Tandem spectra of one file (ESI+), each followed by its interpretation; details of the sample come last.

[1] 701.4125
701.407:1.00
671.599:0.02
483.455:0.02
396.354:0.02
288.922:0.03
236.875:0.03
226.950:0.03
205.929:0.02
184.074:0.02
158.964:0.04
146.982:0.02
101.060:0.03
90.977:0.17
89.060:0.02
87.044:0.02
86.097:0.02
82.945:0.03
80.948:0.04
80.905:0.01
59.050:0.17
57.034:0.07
Low-mass fragments fit 101.060 C5H9O2+, 89.060 C4H9O2+, 87.044 C4H7O2+, 86.097 C5H12N+, 59.050 C3H7O+, 57.034 C3H5O+. Formula: undetermined. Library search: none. RT 70.8 min.

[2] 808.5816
626.520:0.09
625.516:0.45
603.534:0.14
313.273:0.08
184.073:0.07
146.982:1.00 [C2H5NaO4P+]
95.086:0.05 [C7H11+]
86.097:0.36 [C5H12N+]
83.086:0.05 [C6H11+]
81.070:0.04
71.086:0.04
69.070:0.04 [C5H9+]
59.050:0.04 [C3H7O+]
57.071:0.04 [C4H9+]
Likely formula C44H84NO8P ([M+Na]+, ion C44H84NNaO8P+). Class: Glycerophospholipids. Estimated probability 0.70. RT 70.8 min.

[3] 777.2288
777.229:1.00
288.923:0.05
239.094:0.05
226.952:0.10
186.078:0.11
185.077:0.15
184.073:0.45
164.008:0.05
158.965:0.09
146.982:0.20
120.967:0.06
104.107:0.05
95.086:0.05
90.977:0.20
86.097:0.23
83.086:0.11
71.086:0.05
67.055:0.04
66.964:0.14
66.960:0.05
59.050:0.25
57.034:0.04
Low-mass fragments fit 104.107 C5H14NO+, 95.086 C7H11+, 86.097 C5H12N+, 83.086 C6H11+, 71.086 C5H11+, 67.055 C5H7+. Formula: undetermined. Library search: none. RT 70.8 min.

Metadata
Source: Bathymodiolus azoricus
Mass spectrometer: Q Exactive
Preparation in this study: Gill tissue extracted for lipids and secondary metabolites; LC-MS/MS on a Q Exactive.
Material: gill tissue
Title: Bathymodiolus comp
